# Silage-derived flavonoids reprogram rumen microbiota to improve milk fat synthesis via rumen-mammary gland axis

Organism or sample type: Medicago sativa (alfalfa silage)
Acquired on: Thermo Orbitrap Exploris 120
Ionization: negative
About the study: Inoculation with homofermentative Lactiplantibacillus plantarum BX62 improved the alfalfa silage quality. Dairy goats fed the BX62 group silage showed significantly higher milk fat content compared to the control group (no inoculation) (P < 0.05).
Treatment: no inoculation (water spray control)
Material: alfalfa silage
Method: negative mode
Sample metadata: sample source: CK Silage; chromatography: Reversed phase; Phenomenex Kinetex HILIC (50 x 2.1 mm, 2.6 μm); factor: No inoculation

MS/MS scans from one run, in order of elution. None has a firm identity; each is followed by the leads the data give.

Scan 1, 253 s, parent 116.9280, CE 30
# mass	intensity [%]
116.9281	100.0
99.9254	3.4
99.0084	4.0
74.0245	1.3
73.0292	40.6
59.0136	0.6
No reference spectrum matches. No formula scored well. The spectrum may be mixed.

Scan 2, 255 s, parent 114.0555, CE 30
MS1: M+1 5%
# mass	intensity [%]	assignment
114.0556	100.0	C5H8NO2- precursor
85.0292	1.1	C4H5O2- (loss of CH3N)
71.0137	1.5	C3H3O2- (loss of C2H5N)
68.9954	2.0
68.0503	1.2	C4H6N- (loss of CH2O2)
57.0343	0.6	C3H5O- (loss of C2H3NO)
Composition C5H8NO2-; not identified further. Likely class: Carboxylic acids and derivatives. (p = 1.00)

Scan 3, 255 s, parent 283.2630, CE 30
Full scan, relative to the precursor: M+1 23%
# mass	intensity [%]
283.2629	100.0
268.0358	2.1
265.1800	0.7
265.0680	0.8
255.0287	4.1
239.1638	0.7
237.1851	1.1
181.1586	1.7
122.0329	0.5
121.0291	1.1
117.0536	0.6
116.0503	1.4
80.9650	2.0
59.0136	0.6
Tentative composition C18H35O2-.

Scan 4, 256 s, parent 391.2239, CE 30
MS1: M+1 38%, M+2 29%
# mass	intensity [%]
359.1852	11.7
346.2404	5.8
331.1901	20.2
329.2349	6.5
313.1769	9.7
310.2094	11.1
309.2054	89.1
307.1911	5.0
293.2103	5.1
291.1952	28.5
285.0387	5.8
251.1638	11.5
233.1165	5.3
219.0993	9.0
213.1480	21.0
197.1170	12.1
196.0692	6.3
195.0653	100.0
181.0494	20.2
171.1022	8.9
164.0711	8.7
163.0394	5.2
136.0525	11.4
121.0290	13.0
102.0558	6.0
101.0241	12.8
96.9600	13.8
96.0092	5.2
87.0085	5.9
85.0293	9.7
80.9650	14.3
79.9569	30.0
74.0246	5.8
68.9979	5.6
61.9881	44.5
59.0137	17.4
Tentative composition C20H36ClO5-. This ion alone may not settle the call.

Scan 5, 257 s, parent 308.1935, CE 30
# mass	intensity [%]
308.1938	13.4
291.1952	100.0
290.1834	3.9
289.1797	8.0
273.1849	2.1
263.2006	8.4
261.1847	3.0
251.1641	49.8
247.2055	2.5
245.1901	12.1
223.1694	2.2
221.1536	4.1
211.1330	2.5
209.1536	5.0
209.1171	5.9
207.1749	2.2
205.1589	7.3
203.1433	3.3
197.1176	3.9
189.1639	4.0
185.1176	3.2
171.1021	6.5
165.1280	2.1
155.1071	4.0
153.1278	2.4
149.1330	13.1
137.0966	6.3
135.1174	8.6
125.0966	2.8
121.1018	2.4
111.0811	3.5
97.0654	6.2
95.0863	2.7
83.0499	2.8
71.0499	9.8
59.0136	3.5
Composition C18H27O4-; not identified further. The selected precursor is its M+1 isotope peak.

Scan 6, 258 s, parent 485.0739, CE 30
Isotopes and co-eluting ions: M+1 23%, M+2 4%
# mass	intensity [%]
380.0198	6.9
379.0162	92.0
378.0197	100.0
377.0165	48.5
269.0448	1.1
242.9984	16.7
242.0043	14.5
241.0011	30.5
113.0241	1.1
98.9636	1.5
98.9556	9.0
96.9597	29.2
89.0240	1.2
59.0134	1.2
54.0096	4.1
Composition C20H21O12S-; not identified further. This scan alone may not settle the call.

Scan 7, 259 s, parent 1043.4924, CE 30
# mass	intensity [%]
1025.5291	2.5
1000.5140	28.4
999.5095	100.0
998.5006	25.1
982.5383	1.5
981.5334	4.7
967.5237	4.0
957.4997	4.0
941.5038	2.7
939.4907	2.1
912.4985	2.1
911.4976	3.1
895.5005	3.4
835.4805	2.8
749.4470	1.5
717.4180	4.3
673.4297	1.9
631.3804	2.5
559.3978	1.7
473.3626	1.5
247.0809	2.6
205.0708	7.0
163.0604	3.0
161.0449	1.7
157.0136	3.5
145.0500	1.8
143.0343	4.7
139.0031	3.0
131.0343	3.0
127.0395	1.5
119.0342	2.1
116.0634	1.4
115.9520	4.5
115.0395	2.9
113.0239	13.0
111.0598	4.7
Composition C51H77O22-; not identified further. The selected precursor is its M+2 isotope peak.

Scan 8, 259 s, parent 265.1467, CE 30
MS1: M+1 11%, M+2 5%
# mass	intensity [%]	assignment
265.1465	100.0	C12H25O4S- precursor
221.1533	0.9
98.9557	0.7
96.9597	27.6	HO4S-
C12H25O4S-; most likely C12H26O4S as [M-H]-. No structure assigned. Likely class: Organic sulfuric acids and derivatives. (p = 0.85).
Structure candidates for C12H26O4S [M-H]-, most likely first: Dodecyl sulfate, CCCCCCCCCCCCOS(=O)(=O)O 30%; dodecan-5-yl hydrogen sulfate, CCCCCCCC(CCCC)OS(=O)(=O)O 5%; dodecan-4-yl hydrogen sulfate, CCCCCCCCC(CCC)OS(=O)(=O)O 4%; 2-methylundecyl hydrogen sulfate, CCCCCCCCCC(C)COS(=O)(=O)O 3%; dodecan-6-yl hydrogen sulfate, CCCCCCC(CCCCC)OS(=O)(=O)O 3%; something else 55%

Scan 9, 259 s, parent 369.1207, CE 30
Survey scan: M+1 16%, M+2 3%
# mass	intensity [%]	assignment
369.1205	100.0	C14H25O9S- precursor
256.9962	12.6	C6H9O9S-
241.0015	0.6
96.9597	43.0	HO4S-
Tentative composition C14H25O9S-. (p = 0.53)

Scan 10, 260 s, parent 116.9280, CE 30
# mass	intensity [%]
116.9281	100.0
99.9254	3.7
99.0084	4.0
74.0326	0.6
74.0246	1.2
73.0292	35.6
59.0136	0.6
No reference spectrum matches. No formula scored well. The spectrum may be mixed.

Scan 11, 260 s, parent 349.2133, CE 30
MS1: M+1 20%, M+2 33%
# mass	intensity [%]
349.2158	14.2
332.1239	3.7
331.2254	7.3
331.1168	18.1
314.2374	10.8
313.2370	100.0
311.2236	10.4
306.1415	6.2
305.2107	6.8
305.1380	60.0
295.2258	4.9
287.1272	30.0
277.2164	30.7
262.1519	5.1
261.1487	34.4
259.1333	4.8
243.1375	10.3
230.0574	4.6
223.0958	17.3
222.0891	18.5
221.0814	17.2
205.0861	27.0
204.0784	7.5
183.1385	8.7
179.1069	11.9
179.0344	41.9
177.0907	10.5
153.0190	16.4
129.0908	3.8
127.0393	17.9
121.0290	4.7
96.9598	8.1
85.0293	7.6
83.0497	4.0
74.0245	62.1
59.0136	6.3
Composition C18H34ClO4-; not identified further. This scan alone may not settle the call.

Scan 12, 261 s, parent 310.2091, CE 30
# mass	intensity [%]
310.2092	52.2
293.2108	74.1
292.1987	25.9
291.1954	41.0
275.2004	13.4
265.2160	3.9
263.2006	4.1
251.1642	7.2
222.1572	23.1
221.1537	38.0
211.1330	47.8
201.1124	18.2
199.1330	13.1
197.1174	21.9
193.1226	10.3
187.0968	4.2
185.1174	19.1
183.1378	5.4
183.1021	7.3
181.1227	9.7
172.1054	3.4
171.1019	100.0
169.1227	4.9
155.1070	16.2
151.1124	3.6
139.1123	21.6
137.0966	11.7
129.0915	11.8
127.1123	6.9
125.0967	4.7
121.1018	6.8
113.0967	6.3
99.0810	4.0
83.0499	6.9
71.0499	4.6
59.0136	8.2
Composition C18H29O4-; not identified further. The selected precursor is its M+1 isotope peak. (p = 0.98)

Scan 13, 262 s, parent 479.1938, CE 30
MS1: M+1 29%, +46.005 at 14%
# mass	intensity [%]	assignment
479.1931	100.0	C21H35O10S- precursor
299.0549	0.5
258.0001	1.0
256.9962	20.5	C6H9O9S-
229.1441	0.6
171.1024	0.5
96.9597	41.9	HO4S-
73.0292	0.6
59.0136	1.3
C21H35O10S-; most likely C21H36O10S as [M-H]-. No structure assigned. (p = 0.76)

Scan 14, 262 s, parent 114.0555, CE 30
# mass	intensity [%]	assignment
114.0556	100.0	C5H8NO2- precursor
86.0244	0.6	C3H4NO2- (loss of C2H4)
85.0292	1.0	C4H5O2- (loss of CH3N)
71.0500	0.5	C4H7O- (loss of HNCO)
71.0137	1.3	C3H3O2- (loss of C2H5N)
68.9954	1.6
68.0502	1.0	C4H6N- (loss of CH2O2)
57.0343	0.7	C3H5O- (loss of C2H3NO)
Composition C5H8NO2-; not identified further. Likely class: Carboxylic acids and derivatives. (p = 1.00)

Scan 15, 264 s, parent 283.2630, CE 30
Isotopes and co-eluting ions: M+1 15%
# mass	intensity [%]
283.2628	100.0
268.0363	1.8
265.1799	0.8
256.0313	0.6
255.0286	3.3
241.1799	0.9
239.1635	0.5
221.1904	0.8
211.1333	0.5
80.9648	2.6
Tentative composition C18H35O2-.

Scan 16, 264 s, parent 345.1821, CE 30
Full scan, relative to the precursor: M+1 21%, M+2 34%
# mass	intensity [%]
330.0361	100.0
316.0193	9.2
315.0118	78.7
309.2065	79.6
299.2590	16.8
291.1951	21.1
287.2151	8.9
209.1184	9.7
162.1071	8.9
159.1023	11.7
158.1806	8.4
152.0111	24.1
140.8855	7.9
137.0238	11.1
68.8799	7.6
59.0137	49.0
Composition C18H30ClO4-; not identified further. This ion alone may not settle the call.
